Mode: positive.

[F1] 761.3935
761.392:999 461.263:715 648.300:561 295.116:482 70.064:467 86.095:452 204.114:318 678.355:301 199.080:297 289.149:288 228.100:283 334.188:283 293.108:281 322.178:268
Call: Ion formula probably C37H54N8NaO8+. Another ion of the same compound would help confirm this. Estimated probability 0.65. It comes off at 113 s.
Annotated peaks: 761.392: precursor; 86.095: C5H12N+; 70.064: C4H8N+

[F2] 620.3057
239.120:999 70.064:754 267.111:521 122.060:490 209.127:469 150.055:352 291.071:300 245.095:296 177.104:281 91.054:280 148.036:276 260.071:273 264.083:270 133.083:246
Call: Small ions: 91.054 C7H7+, 70.064 C4H8N+. It comes off at 98 s.

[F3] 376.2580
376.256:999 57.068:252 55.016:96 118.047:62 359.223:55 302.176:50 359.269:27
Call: Tentatively CC(C)(C)C(=O)Nc1cc(NC(=O)C(C)(C)C)cc(NC(=O)C(C)(C)C)c1 (C21H33N3O3, [M+H]+). A better scan would help confirm this. Estimated probability 0.60. It comes off at 127 s.
Annotated peaks: 376.256: precursor; 302.176: C18H24NO3+ loss of C3H10N2; 57.068: C4H9+
Structure candidates for C21H33N3O3 [M+H]+, most likely first: CC(C)(C)C(=O)Nc1cc(NC(=O)C(C)(C)C)cc(NC(=O)C(C)(C)C)c1 (60%); other (40%)

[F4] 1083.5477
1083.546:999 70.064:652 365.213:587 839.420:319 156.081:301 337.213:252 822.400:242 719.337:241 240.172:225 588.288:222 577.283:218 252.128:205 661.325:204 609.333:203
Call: Small ions: 70.064 C4H8N+. It comes off at 102 s.

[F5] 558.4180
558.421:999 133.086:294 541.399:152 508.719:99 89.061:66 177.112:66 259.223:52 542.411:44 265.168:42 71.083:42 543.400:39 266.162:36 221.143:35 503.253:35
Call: Likely formula C27H56O10 ([M+NH4]+, ion C27H60NO10+). It comes off at 134 s.

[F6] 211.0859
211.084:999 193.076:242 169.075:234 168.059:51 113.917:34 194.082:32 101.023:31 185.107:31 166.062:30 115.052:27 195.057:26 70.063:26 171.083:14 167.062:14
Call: Likely 1-acetyl beta carboline, CC(=O)c1nccc2c1[nH]c1ccccc12 (C13H10N2O, [M+H]+). Estimated probability 0.70. It comes off at 117 s.
Annotated peaks: 211.084: precursor; 195.057: C12H7N2O+ loss of CH4; 193.076: C13H9N2+ loss of H2O; 169.075: C11H9N2+ loss of C2H2O; 115.052: C9H7+ loss of C4H4N2O
Structure candidates for C13H10N2O [M+H]+, most likely first: 1-acetyl beta carboline, CC(=O)c1nccc2c1[nH]c1ccccc12 (70%); 1-(3H-benzo[e]benzimidazol-2-yl)ethanone, CC(=O)c1nc2c(ccc3ccccc32)[nH]1 (5%); other (25%)

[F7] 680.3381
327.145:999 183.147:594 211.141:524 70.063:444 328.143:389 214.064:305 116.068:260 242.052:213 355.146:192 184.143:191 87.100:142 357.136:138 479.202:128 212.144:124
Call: Ion formula probably C34H46N7O8+. A better scan would help confirm this. Estimated probability 0.73. It comes off at 101 s.
Annotated peaks: 242.052: C7H8N5O5+; 211.141: C6H19N4O4+; 184.143: C9H18N3O+; 183.147: C10H19N2O+

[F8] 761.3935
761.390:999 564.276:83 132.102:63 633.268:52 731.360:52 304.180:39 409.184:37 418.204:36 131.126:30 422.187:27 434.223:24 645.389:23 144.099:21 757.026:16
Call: Ion formula probably C37H54N8NaO8+. Another ion of the same compound would help confirm this. Estimated probability 0.66. It comes off at 112 s.
Annotated peaks: 761.390: precursor; 132.102: C6H14NO2+

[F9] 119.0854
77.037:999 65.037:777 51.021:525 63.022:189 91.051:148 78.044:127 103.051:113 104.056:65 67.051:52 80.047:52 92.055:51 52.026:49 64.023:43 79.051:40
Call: The ion is C9H11+. A better scan would help confirm this. Some main peaks are unassigned, so the spectrum may be mixed. It comes off at 124 s.

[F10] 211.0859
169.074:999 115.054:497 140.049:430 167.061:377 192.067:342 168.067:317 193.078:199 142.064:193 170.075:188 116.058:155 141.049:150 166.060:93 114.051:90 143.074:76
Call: Tentatively 1-acetyl beta carboline, CC(=O)c1nccc2c1[nH]c1ccccc12 or a related isomer (C13H10N2O, [M+H]+). A better scan would help confirm this. Estimated probability 0.54. It comes off at 117 s.
Annotated peaks: 169.074: C11H9N2+ loss of C2H2O; 167.061: C11H7N2+ loss of C2H4O; 142.064: C10H8N+ loss of C3H3NO; 140.049: C10H6N+ loss of C3H5NO; 115.054: C9H7+ loss of C4H4N2O
Structure candidates for C13H10N2O [M+H]+, most likely first: 1-acetyl beta carboline, CC(=O)c1nccc2c1[nH]c1ccccc12 (43%); 1-(1H-perimidin-2-yl)ethanone, CC(=O)C1=Nc2cccc3cccc(c23)N1 (5%); 1-(9H-pyrido[3,4-b]indol-4-yl)ethanone, CC(=O)c1cncc2[nH]c3ccccc3c12 (3%); other (49%)

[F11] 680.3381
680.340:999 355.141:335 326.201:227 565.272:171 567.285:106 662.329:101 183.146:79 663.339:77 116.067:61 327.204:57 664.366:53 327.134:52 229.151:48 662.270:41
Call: Ion formula probably C34H46N7O8+. A better scan would help confirm this. Estimated probability 0.73. It comes off at 101 s.
Annotated peaks: 680.340: precursor; 662.329: C34H44N7O7+ loss of H2O; 326.201: C11H28N5O6+

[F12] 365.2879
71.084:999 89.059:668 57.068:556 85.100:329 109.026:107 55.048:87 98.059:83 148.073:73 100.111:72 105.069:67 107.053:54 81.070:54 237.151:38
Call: Likely formula C19H40O6 ([M+H]+, ion C19H41O6+). Estimated probability 0.90. It comes off at 136 s.
Annotated peaks: 105.069: C8H9+; 89.059: C4H9O2+; 85.100: C6H13+; 81.070: C6H9+; 71.084: C5H11+; 57.068: C4H9+
Structure candidates for C19H40O6 [M+H]+, most likely first: 3,6,9,12,15-Pentaoxatetracosan-1-ol, CCCCCCCCCOCCOCCOCCOCCOCCO (37%); CCC(C)CCCCCOCCOCCOCCOCCOCCO (5%); CCCCCCC(C)COCCOCCOCCOCCOCCO (3%); other (55%)

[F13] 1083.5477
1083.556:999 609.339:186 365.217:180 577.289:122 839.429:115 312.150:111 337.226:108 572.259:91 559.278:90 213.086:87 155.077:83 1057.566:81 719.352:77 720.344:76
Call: Unknown. It comes off at 101 s.

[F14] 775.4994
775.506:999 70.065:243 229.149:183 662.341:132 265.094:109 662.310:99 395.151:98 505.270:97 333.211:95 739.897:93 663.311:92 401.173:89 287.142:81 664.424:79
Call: Small ions: 70.065 C4H8N+. It comes off at 115 s.

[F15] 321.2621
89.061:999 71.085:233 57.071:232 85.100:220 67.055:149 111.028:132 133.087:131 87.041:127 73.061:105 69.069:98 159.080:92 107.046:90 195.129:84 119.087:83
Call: Likely formula C17H36O5 ([M+H]+, ion C17H37O5+). Class: Organooxygen compounds. Estimated probability 0.89. It comes off at 137 s.
Annotated peaks: 119.087: C9H11+; 111.028: C2H7O5+; 85.100: C6H13+; 71.085: C5H11+; 69.069: C5H9+; 67.055: C5H7+; 57.071: C4H9+
Structure candidates for C17H36O5 [M+H]+, most likely first: 2-[2-[2-(2-nonoxyethoxy)ethoxy]ethoxy]ethanol, CCCCCCCCCOCCOCCOCCOCCO (44%); 2-[2-[2-[2-(6-methyloctoxy)ethoxy]ethoxy]ethoxy]ethanol, CCC(C)CCCCCOCCOCCOCCOCCO (4%); 2-[2-[2-[2-(7-methyloctoxy)ethoxy]ethoxy]ethoxy]ethanol, CC(C)CCCCCCOCCOCCOCCOCCO (4%); 2-[2-[2-[2-(2-methyloctoxy)ethoxy]ethoxy]ethoxy]ethanol, CCCCCCC(C)COCCOCCOCCOCCO (4%); other (44%)

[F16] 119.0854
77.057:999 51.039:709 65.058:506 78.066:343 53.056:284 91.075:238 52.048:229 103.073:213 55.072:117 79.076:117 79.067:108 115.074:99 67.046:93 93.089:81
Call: Ion formula probably C9H11+. A better scan would help confirm this. Some main peaks are unassigned, so the spectrum may be mixed. It comes off at 132 s.

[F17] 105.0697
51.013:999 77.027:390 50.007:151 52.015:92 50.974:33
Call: Ion formula probably C8H9+. A better scan would help confirm this. Some main peaks are unassigned, so the spectrum may be mixed. It comes off at 119 s.

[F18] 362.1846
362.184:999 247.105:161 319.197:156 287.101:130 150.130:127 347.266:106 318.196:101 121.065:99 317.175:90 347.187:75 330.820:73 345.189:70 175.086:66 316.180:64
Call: Precursor loses CO2 to 318.196, CH2O2 to 316.180. It comes off at 125 s.

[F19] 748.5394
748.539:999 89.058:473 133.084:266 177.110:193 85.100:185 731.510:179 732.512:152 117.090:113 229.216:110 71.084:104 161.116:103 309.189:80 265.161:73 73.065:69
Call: The ion is C36H78NO14+. Estimated probability 0.93. It comes off at 138 s.
Annotated peaks: 748.539: precursor; 732.512: C35H74NO14+ loss of CH4; 731.510: C36H75O14+ loss of NH3; 309.189: C14H29O7+; 265.161: C12H25O6+; 229.216: C14H29O2+; 177.110: C8H17O4+; 161.116: C8H17O3+; 133.084: C6H13O3+; 117.090: C6H13O2+; 85.100: C6H13+; 73.065: C4H9O+; 71.084: C5H11+

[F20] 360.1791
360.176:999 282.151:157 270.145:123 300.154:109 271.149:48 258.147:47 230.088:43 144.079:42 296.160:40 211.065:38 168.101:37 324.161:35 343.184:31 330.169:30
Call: Ion formula probably C20H26NO5+. This spectrum alone may not be enough to confirm it. Estimated probability 0.54. It comes off at 105 s.
Annotated peaks: 360.176: precursor; 330.169: C19H24NO4+ loss of CH2O; 324.161: C20H22NO3+ loss of 2 H2O; 282.151: C18H20NO2+ loss of C2H6O3; 258.147: C16H20NO2+; 168.101: C9H14NO2+; 144.079: C10H10N+

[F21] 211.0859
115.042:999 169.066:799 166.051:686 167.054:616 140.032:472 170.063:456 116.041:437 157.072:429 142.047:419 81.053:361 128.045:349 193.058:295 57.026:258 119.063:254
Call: Ion formula probably C13H11N2O+. A better scan would help confirm this. Some main peaks are unassigned, so the spectrum may be mixed. It comes off at 119 s.

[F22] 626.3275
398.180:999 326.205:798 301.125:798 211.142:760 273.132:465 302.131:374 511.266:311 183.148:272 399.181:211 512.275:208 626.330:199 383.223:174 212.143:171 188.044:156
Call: Likely formula C31H43N7O7 ([M+H]+, ion C31H44N7O7+). A better scan would help confirm this. Estimated probability 0.89. It comes off at 102 s.
Annotated peaks: 626.330: precursor; 302.131: C12H20N3O6+; 212.143: C15H18N+; 211.142: C11H19N2O2+; 183.148: C10H19N2O+

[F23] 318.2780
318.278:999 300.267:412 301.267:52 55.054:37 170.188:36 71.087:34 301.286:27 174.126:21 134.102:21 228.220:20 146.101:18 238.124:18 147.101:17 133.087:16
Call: Ion formula probably C21H36NO+. A better scan would help confirm this. Estimated probability 0.83. It comes off at 131 s.
Annotated peaks: 318.278: precursor; 300.267: C21H34N+ loss of H2O; 174.126: C12H16N+; 71.087: C5H11+; 55.054: C4H7+

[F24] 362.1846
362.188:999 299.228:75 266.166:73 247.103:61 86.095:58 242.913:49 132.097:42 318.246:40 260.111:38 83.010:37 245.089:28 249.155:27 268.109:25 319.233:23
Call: Small ions: 86.095 C5H12N+. It comes off at 125 s.

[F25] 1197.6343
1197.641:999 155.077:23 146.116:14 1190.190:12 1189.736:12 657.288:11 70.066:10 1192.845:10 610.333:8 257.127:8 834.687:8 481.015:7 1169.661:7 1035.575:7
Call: Precursor loses C6H10O5 to 1035.575. Small ions: 70.066 C4H8N+. It comes off at 111 s.

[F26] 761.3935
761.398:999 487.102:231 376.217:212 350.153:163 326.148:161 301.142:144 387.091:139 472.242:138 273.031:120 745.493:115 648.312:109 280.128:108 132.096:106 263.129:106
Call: Ion formula probably C37H54N8NaO8+. Another ion of the same compound would help confirm this. Estimated probability 0.66. It comes off at 113 s.

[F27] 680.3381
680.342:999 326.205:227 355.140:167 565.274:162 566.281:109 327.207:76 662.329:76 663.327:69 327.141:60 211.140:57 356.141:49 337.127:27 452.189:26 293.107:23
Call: Likely formula C34H45N7O8 ([M+H]+, ion C34H46N7O8+). Estimated probability 0.70. It comes off at 99 s.
Annotated peaks: 680.342: precursor; 662.329: C34H44N7O7+ loss of H2O; 211.140: C6H19N4O4+

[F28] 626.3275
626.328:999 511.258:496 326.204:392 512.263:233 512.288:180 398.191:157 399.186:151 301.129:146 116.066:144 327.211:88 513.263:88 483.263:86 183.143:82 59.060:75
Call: Likely formula C31H43N7O7 ([M+H]+, ion C31H44N7O7+). A better scan would help confirm this. Estimated probability 0.90. It comes off at 102 s.
Annotated peaks: 626.328: precursor; 512.288: C27H38N5O5+; 399.186: C17H27N4O7+; 59.060: C2H7N2+

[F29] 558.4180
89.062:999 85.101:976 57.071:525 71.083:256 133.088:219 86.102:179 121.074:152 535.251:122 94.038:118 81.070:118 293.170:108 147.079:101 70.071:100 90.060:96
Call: Ion formula probably C27H60NO10+. Estimated probability 0.75. It comes off at 134 s.
Annotated peaks: 147.079: C10H11O+; 85.101: C6H13+; 81.070: C6H9+; 57.071: C4H9+

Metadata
Organism or sample type: Antarctic bacteria
Instrument: Agilent QTOF
Dataset: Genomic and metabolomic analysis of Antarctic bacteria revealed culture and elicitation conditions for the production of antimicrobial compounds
Keywords: Metabolome, Antarctic, Bacteria
Repository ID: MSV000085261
